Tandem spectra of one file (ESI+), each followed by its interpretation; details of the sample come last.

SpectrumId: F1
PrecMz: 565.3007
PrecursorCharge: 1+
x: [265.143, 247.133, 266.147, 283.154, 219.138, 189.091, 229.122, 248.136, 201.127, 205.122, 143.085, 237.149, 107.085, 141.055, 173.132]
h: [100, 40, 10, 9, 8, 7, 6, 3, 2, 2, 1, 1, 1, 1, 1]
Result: Tentative composition C30H45O10+. (p = 0.81). Retention 4.2 min.
Annotated peaks: 189.091 C12H13O2+ | 219.138 C14H19O2+ | 229.122 C15H17O2+ | 247.133 C15H19O3+ | 265.143 C15H21O4+ | 283.154 C15H23O5+

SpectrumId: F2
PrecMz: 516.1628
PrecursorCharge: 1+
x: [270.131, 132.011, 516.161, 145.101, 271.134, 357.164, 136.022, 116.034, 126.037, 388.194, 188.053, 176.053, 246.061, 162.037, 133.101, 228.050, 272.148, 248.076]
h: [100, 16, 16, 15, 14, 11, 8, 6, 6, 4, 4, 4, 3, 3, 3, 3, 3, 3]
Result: Low-mass fragments fit 145.101 C11H13+, 116.034 C4H6NO3+. Retention 4.2 min.

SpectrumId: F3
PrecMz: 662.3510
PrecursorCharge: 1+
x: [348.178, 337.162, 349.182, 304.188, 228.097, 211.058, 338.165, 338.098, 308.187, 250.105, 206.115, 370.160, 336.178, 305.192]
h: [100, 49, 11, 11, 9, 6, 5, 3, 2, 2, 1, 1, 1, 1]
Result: Tentative composition C31H48N7O9+. Another ion of the same compound would help confirm this. (p = 0.58). Retention 4.4 min.
Annotated peaks: 211.058 C6H7N6O3+ | 228.097 C9H14N3O4+

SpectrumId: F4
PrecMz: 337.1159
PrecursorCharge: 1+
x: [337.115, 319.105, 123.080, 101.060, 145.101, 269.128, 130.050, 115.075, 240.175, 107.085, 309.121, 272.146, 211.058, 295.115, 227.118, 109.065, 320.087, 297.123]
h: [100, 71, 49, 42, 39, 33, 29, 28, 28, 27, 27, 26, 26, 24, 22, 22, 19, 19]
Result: Tentative composition C17H18N2NaO4+. (p = 0.60). Retention 4.6 min.
Annotated peaks: 101.060 C5H9O2+ | 107.085 C8H11+ | 109.065 C7H9O+ | 115.075 C6H11O2+ | 123.080 C8H11O+ | 130.050 C5H8NO3+ | 145.101 C11H13+ | 227.118 C14H15N2O+ | 269.128 C16H17N2O2+ (CHNaO2 lost) | 297.123 C17H17N2O3+ (HNaO lost) | 309.121 C16H18N2NaO3+ (CO lost) | 319.105 C17H16N2NaO3+ (H2O lost) | 337.115 C17H18N2NaO4+ (precursor)

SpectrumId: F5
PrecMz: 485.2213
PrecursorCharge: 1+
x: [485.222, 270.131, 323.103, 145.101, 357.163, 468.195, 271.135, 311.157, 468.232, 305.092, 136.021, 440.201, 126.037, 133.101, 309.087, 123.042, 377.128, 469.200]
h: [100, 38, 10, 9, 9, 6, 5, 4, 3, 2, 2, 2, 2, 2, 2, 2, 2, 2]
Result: Precursor loses NH3 to 468.195. Formula candidates: C25H33N4O4S+ 0.61. Assuming C25H33N4O4S+: main product ions: 468.195 C25H30N3O4S+, 440.201 C24H30N3O3S+, 377.128 C17H21N4O4S+, 357.163 C20H25N2O2S+, 323.103 C18H15N2O4+, 311.157 C19H23N2S+, 309.087 C17H13N2O4+, 305.092 C18H13N2O3+, 270.131 C17H20NS+, 145.101 C11H13+, 136.021 C7H6NS+, 133.101 C10H13+, 126.037 C6H8NS+. Retention 4.5 min.

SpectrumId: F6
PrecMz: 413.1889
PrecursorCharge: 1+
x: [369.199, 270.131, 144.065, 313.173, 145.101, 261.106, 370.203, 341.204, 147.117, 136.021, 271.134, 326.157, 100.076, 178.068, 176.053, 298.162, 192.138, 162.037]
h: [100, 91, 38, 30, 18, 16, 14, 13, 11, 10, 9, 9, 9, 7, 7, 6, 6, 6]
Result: Precursor loses CO2 to 369.199. Low-mass fragments fit 147.117 C11H15+, 145.101 C11H13+, 144.065 C6H10NO3+. Formula candidates: C23H29N2O3S+ 0.35. Retention 4.4 min.

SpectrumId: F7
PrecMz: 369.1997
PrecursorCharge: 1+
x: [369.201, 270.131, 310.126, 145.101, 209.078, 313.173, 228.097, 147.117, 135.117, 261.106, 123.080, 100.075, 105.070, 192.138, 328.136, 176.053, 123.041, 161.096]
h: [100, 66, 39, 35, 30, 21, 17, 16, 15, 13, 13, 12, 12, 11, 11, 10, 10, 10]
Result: Precursor loses C3H9N to 310.126. Low-mass fragments fit 147.117 C11H15+, 145.101 C11H13+, 135.117 C10H15+, 105.070 C8H9+. Formula candidates: C22H29N2OS+ 0.32. Retention 4.5 min.

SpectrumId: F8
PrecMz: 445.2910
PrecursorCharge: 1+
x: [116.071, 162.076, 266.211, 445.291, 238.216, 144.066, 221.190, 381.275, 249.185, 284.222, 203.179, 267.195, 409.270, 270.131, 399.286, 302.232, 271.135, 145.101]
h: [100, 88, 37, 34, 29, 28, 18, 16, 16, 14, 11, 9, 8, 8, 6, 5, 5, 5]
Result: Tentative composition C22H41N2O7+. (p = 0.84). Retention 4.5 min.
Annotated peaks: 116.071 C5H10NO2+ | 144.066 C6H10NO3+ | 145.101 C11H13+ | 162.076 C6H12NO4+ | 203.179 C15H23+ | 221.190 C15H25O+ | 238.216 C15H28NO+ | 249.185 C16H25O2+ | 266.211 C16H28NO2+ | 267.195 C16H27O3+ | 284.222 C16H30NO3+ | 302.232 C16H32NO4+ | 381.275 C21H37N2O4+ (CH2O2 + H2O lost) | 399.286 C21H39N2O5+ (CH2O2 lost) | 409.270 C22H37N2O5+ (2 H2O lost) | 445.291 C22H41N2O7+ (precursor)

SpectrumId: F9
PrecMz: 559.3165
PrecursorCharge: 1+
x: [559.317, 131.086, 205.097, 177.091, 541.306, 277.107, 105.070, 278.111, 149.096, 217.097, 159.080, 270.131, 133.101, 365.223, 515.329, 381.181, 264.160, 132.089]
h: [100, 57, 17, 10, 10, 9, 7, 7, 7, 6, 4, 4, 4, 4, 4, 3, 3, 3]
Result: Tentative composition C34H43N2O5+. (p = 0.65). Retention 4.5 min.
Annotated peaks: 105.070 C8H9+ | 131.086 C10H11+ | 133.101 C10H13+ | 149.096 C10H13O+ | 159.080 C11H11O+ | 177.091 C11H13O2+ | 205.097 C11H13N2O2+ | 217.097 C12H13N2O2+ | 264.160 C15H22NO3+ | 277.107 C15H17O5+ | 278.111 C22H14+• | 365.223 C23H29N2O2+ | 381.181 C22H25N2O4+ | 515.329 C33H43N2O3+ (CO2 lost) | 541.306 C34H41N2O4+ (H2O lost) | 559.317 C34H43N2O5+ (precursor)

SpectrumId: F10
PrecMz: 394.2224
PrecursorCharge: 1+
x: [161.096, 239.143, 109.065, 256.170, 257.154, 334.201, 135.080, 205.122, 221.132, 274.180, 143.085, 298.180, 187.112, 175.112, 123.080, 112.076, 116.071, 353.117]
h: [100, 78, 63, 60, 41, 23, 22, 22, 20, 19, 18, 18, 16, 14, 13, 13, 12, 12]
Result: Tentative composition C21H32NO6+. (p = 0.84). Retention 4.3 min.
Annotated peaks: 109.065 C7H9O+ | 123.080 C8H11O+ | 135.080 C9H11O+ | 143.085 C11H11+ | 161.096 C11H13O+ | 175.112 C12H15O+ | 187.112 C13H15O+ | 205.122 C13H17O2+ | 256.170 C17H22NO+ | 257.154 C17H21O2+ | 274.180 C17H24NO2+ | 298.180 C19H24NO2+ (C2H8O4 lost) | 334.201 C19H28NO4+ (C2H4O2 lost)

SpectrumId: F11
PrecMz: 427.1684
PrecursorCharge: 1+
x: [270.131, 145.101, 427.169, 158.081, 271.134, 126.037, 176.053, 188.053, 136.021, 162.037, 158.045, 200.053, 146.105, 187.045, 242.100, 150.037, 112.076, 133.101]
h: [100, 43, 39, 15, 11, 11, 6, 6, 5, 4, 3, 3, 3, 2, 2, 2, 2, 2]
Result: Formula candidates: C23H27N2O4S+ 0.60. Top candidate: [M+H]+ of C23H26N2O4S. Assuming C23H27N2O4S+: peaks explained: 270.131 C17H20NS+, 188.053 C11H10NS+, 176.053 C10H10NS+, 162.037 C9H8NS+, 158.081 C7H12NO3+, 145.101 C11H13+, 136.021 C7H6NS+, 126.037 C6H8NS+. Retention 4.6 min.

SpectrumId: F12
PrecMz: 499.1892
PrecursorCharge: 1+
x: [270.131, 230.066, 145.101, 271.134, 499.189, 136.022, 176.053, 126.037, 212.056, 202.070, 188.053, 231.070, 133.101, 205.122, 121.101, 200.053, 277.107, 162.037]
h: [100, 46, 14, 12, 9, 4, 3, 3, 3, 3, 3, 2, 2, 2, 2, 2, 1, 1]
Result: Low-mass fragments fit 145.101 C11H13+. Formula candidates: C26H31N2O6S+ 0.19. Retention 4.3 min.

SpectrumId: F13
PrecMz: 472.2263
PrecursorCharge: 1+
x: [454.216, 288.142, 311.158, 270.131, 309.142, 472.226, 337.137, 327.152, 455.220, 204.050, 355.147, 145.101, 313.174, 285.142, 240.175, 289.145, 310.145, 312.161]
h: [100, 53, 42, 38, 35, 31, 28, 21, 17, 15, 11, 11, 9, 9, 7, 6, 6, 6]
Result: Tentative composition C25H34N3O4S+. (p = 0.58). Retention 4.2 min.
Chance of each structure for C25H33N3O4S [M+H]+: CC1(CO)C(O)CCC2(C)C(CC(=O)N3CCOCC3)c3nc(-c4cccnc4)sc3CC12 0.29 | none of these 0.71
Annotated peaks: 145.101 C11H13+ | 240.175 C17H22N+ | 270.131 C17H20NS+ | 285.142 C17H21N2S+ | 288.142 C17H22NOS+ | 309.142 C19H21N2S+ | 311.158 C19H23N2S+ | 313.174 C19H25N2S+ | 327.152 C19H23N2OS+ | 337.137 C20H21N2OS+ | 355.147 C20H23N2O2S+ | 454.216 C25H32N3O3S+ (H2O lost) | 472.226 C25H34N3O4S+ (precursor)

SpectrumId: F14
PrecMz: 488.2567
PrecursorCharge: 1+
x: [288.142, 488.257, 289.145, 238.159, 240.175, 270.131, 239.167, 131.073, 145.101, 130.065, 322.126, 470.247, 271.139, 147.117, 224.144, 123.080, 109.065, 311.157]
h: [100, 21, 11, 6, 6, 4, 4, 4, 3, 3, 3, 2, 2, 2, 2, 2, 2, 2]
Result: Formula candidates: C26H38N3O4S+ 0.10. Retention 4.7 min.

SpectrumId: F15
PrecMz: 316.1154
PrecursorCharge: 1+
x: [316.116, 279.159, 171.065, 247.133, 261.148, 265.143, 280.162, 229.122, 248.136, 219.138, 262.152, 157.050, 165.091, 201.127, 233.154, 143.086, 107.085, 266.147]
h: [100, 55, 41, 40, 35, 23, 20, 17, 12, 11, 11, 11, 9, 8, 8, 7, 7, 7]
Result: Tentative composition C15H19NNaO5+. A better scan would help confirm this. (p = 0.71). Retention 4.4 min.
Chance of each structure for C15H19NO5 [M+Na]+: COc1ccc(CCN2CC(C(=O)O)CC2=O)cc1OC 0.11 | none of these 0.89
Annotated peaks: 107.085 C8H11+ | 143.086 C11H11+ | 157.050 C7H9O4+ | 165.091 C10H13O2+ | 171.065 C8H11O4+ | 201.127 C14H17O+ | 219.138 C14H19O2+ (CNNaO3 lost) | 229.122 C15H17O2+ (H2NNaO3 lost) | 247.133 C15H19O3+ (NNaO2 lost) | 316.116 C15H19NNaO5+ (precursor)

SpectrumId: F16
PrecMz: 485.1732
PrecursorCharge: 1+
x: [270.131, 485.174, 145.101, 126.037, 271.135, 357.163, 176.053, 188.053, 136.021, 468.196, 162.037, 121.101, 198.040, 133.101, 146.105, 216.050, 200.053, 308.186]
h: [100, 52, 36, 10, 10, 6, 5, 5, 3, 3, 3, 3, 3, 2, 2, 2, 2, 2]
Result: Low-mass fragments fit 145.101 C11H13+. Formula candidates: C25H29N2O6S+ 0.10. Retention 4.4 min.

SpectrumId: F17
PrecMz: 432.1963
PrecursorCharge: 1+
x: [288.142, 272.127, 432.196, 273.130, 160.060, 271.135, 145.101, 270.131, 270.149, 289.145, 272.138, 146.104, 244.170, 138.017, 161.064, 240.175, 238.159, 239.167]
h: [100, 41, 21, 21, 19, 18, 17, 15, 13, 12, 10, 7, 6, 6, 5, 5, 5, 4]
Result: Low-mass fragments fit 145.101 C11H13+. Formula candidates: C22H30N3O4S+ 0.28. Retention 4.3 min.

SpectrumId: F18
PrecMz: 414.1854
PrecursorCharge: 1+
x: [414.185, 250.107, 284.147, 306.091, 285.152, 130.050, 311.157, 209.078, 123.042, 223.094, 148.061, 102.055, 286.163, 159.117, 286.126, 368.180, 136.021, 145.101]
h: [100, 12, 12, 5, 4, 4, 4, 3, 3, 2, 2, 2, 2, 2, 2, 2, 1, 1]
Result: Precursor loses CH2O2 to 368.180. Low-mass fragments fit 159.117 C12H15+, 145.101 C11H13+, 130.050 C5H8NO3+, 102.055 C4H8NO2+. Retention 4.7 min.

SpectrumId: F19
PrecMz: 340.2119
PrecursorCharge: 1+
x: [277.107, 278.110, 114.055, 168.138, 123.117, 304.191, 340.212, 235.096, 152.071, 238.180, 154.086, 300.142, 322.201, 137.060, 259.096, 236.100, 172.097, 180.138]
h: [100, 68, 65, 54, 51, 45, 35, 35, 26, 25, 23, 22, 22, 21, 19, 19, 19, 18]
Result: Composition C18H30NO5+; not identified further. (p = 0.92). Retention 4.4 min.
Annotated peaks: 114.055 C5H8NO2+ | 123.117 C9H15+ | 137.060 C8H9O2+ | 152.071 C8H10NO2+ | 154.086 C8H12NO2+ | 168.138 C10H18NO+ | 172.097 C8H14NO3+ | 180.138 C11H18NO+ | 238.180 C14H24NO2+ | 304.191 C18H26NO3+ (2 H2O lost) | 322.201 C18H28NO4+ (H2O lost) | 340.212 C18H30NO5+ (precursor)

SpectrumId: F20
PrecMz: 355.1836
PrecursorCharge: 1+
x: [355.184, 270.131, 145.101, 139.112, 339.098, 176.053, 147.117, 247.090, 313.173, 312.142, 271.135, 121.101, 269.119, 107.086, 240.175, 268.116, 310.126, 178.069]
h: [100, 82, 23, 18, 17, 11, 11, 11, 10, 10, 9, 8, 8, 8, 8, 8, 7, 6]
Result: Tentative composition C21H27N2OS+. (p = 0.81). Retention 4.3 min.
Annotated peaks: 107.086 C8H11+ | 121.101 C9H13+ | 139.112 C9H15O+ | 145.101 C11H13+ | 147.117 C11H15+ | 176.053 C10H10NS+ | 178.069 C10H12NS+ | 240.175 C17H22N+ | 247.090 C13H15N2OS+ | 268.116 C17H18NS+ (C4H9NO lost) | 270.131 C17H20NS+ (C4H7NO lost) | 310.126 C19H20NOS+ (C2H7N lost) | 312.142 C19H22NOS+ (C2H5N lost) | 313.173 C19H25N2S+ (C2H2O lost) | 355.184 C21H27N2OS+ (precursor)

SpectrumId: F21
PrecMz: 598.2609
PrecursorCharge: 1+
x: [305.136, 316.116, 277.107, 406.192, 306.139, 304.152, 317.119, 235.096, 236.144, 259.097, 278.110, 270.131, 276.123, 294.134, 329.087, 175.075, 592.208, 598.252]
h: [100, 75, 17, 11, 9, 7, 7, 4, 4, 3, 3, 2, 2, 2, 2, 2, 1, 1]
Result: Formula candidates: C25H45NO13P+ 0.10. Retention 4.3 min.

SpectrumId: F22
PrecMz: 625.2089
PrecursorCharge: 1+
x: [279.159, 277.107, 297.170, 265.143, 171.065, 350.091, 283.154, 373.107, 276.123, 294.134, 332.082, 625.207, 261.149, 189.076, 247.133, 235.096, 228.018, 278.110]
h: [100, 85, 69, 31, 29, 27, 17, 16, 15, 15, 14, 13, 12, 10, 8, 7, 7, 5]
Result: Not annotated. Retention 4.4 min.

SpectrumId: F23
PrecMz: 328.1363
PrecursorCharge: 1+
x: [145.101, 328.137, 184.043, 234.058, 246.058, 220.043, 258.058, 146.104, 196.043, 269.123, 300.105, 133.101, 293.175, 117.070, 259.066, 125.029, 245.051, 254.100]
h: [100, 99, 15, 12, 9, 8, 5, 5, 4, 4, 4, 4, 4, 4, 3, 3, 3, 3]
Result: Likely formula C19H21NO2S ([M+H]+, ion C19H22NO2S+). (p = 0.84). Retention 4.3 min.
Annotated peaks: 145.101 C11H13+ | 184.043 C8H10NO2S+ | 196.043 C9H10NO2S+ | 220.043 C11H10NO2S+ | 234.058 C12H12NO2S+ (C7H10 lost) | 246.058 C13H12NO2S+ (C6H10 lost) | 258.058 C14H12NO2S+ (C5H10 lost) | 300.105 C17H18NO2S+ (C2H4 lost) | 328.137 C19H22NO2S+ (precursor)

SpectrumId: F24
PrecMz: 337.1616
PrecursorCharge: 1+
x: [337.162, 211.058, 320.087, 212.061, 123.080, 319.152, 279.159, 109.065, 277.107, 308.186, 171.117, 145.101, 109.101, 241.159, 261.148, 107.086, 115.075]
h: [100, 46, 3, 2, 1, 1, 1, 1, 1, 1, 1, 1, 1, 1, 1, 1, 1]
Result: Unknown. Retention 4.4 min.

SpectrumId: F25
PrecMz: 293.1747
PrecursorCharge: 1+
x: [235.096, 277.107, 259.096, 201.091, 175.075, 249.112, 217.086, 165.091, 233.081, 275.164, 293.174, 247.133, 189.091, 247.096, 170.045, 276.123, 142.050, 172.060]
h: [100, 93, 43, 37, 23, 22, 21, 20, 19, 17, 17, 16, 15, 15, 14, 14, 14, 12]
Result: Tentative composition C17H25O4+. Much of the strong signal is not assigned to this ion. Retention 4.3 min.

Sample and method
Species: Streptomyces sp.
Mass spectrometer: Q Exactive
Run details: method: C18 reversed phase, positive mode DDA, Q Exactive; medium: ISP-2 agar; extract: methanol; time: 14 days; material: culture extract
Data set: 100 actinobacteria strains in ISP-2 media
